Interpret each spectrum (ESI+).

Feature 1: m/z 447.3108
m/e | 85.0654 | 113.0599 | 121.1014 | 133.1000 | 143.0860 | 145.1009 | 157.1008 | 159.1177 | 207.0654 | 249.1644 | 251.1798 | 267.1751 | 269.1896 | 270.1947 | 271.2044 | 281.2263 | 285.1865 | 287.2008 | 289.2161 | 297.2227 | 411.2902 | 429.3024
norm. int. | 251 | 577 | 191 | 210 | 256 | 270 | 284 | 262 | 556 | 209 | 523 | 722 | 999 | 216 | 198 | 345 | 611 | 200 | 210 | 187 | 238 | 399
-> Tentative composition C27H43O5+. (p = 0.89). RT = 4.4 min.
Fragment ions: 429.3024 = C27H41O4+ | 411.2902 = C27H39O3+ | 297.2227 = C21H29O+ | 289.2161 = C19H29O2+ | 287.2008 = C19H27O2+ | 285.1865 = C19H25O2+ | 281.2263 = C21H29+ | 271.2044 = C19H27O+ | 269.1896 = C19H25O+ | 207.0654 = C11H11O4+ | 159.1177 = C12H15+ | 157.1008 = C12H13+ | 145.1009 = C11H13+ | 143.0860 = C11H11+ | 121.1014 = C9H13+ | 113.0599 = C6H9O2+ | 85.0654 = C5H9O+
Structure candidates for C27H42O5 [M+H]+, most likely first: CC1CCC2(OC1)OC1CC3(O)C4CC=C5CC(O)CC(O)C5(C)C4CCC3(C)C1C2C: 0.07 | CC1COC2(OC3C(O)C4C5CC=C6CC(O)CCC6(C)C5CCC4(C)C3C2C)C(O)C1: 0.04 | other: 0.89

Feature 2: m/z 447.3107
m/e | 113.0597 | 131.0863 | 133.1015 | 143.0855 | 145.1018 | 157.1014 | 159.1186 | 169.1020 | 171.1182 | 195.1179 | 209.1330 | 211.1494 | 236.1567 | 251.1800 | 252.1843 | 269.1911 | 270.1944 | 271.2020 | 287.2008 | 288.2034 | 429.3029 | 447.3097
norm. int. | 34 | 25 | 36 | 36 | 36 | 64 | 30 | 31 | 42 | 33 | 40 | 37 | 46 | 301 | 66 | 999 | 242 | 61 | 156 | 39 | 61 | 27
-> Ion C27H43O5+, likely [M+H]+ of C27H42O5; structure open. (p = 0.84). RT = 4.3 min.
Fragment ions: 447.3097 = precursor | 429.3029 = C27H41O4+ | 287.2008 = C19H27O2+ | 269.1911 = C19H25O+ | 171.1182 = C13H15+ | 157.1014 = C12H13+

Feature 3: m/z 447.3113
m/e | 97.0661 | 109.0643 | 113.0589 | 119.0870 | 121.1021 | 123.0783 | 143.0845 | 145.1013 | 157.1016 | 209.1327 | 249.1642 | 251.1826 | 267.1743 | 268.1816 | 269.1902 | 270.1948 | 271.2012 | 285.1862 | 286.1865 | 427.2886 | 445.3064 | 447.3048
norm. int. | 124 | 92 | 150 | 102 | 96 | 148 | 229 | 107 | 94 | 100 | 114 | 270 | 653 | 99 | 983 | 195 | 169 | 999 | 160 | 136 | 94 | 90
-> Tentative composition C27H43O5+. (p = 0.57). RT = 4.4 min.
Fragment ions: 285.1862 = C19H25O2+ | 269.1902 = C19H25O+ | 209.1327 = C16H17+ | 157.1016 = C12H13+ | 145.1013 = C11H13+ | 121.1021 = C9H13+ | 119.0870 = C9H11+ | 113.0589 = C6H9O2+ | 109.0643 = C7H9O+ | 97.0661 = C6H9O+

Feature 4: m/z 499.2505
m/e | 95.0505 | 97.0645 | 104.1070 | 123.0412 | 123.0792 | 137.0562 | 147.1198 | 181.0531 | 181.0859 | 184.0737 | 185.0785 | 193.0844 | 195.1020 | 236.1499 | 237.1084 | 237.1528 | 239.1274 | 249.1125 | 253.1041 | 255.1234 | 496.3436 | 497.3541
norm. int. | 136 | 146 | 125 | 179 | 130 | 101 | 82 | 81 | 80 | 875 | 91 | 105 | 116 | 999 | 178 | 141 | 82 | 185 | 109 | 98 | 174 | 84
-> Fragments with one fitting formula: 104.1070 C5H14NO+, 95.0505 C6H7O+. RT = 5.0 min

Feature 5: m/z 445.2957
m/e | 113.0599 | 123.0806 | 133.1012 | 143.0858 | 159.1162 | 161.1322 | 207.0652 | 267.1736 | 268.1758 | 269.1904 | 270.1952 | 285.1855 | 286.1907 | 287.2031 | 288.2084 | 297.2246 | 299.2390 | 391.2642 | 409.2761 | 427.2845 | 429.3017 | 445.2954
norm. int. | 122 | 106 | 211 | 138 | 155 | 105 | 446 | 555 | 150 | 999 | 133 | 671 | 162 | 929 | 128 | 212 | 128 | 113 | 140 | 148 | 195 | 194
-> Ion C27H41O5+, likely [M+H]+ of C27H40O5; structure open. (p = 0.71). RT = 4.1 min.
Fragment ions: 445.2954 = precursor | 427.2845 = C27H39O4+ | 409.2761 = C27H37O3+ | 391.2642 = C27H35O2+ | 299.2390 = C21H31O+ | 287.2031 = C19H27O2+ | 285.1855 = C19H25O2+ | 269.1904 = C19H25O+ | 267.1736 = C19H23O+ | 207.0652 = C11H11O4+ | 161.1322 = C12H17+ | 159.1162 = C12H15+ | 143.0858 = C11H11+ | 133.1012 = C10H13+ | 113.0599 = C6H9O2+
Structure candidates for C27H40O5 [M+H]+, most likely first: CC1COC2(OC3CC4C5CC(=O)C6CC(O)CCC6(C)C5CCC4(C)C3C2C)C(=O)C1: 0.11 | other: 0.89

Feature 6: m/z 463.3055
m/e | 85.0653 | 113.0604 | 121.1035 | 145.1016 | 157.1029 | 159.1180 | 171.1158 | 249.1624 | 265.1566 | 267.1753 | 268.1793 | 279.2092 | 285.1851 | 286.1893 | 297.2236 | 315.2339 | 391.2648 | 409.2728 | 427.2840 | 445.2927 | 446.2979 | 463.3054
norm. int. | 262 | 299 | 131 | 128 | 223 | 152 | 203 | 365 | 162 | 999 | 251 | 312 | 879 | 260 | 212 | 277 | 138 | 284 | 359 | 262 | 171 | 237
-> Tentative composition C27H43O6+. (p = 0.89). RT = 4.2 min.
Fragment ions: 463.3054 = precursor | 445.2927 = C27H41O5+ | 427.2840 = C27H39O4+ | 409.2728 = C27H37O3+ | 391.2648 = C27H35O2+ | 315.2339 = C21H31O2+ | 297.2236 = C21H29O+ | 285.1851 = C19H25O2+ | 159.1180 = C12H15+ | 145.1016 = C11H13+ | 113.0604 = C6H9O2+ | 85.0653 = C5H9O+

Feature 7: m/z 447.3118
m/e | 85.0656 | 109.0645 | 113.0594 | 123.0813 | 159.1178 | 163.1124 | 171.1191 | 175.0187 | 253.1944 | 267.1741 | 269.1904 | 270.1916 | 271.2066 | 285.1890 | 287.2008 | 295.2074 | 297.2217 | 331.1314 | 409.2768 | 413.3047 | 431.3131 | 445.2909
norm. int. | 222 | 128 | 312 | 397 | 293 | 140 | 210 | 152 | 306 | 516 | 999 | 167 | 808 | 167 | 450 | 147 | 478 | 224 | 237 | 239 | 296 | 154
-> Tentative composition C27H43O5+. (p = 0.80). RT = 4.5 min.
Fragment ions: 297.2217 = C21H29O+ | 287.2008 = C19H27O2+ | 271.2066 = C19H27O+ | 269.1904 = C19H25O+ | 253.1944 = C19H25+ | 163.1124 = C11H15O+ | 159.1178 = C12H15+ | 113.0594 = C6H9O2+ | 109.0645 = C7H9O+ | 85.0656 = C5H9O+

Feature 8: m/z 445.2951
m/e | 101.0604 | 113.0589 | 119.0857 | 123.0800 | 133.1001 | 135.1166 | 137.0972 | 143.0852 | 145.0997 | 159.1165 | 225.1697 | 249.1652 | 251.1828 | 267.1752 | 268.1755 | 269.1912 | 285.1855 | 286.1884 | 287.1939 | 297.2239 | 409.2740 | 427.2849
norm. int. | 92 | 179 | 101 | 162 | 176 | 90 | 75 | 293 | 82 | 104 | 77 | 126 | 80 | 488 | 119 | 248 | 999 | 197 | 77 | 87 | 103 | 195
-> Ion C27H41O5+, likely [M+H]+ of C27H40O5; structure open. (p = 0.72). RT = 4.4 min.
Fragment ions: 427.2849 = C27H39O4+ | 409.2740 = C27H37O3+ | 297.2239 = C21H29O+ | 285.1855 = C19H25O2+ | 269.1912 = C19H25O+ | 267.1752 = C19H23O+ | 159.1165 = C12H15+ | 143.0852 = C11H11+ | 137.0972 = C9H13O+ | 135.1166 = C10H15+ | 119.0857 = C9H11+ | 113.0589 = C6H9O2+ | 101.0604 = C5H9O2+

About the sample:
Sample origin: Scopulariopsis fusca
Instrument: impact HD
Preparation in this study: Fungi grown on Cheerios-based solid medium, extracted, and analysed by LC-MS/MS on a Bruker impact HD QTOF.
Sample: material: fungal culture extract; medium: Cheerios-based medium
Dataset: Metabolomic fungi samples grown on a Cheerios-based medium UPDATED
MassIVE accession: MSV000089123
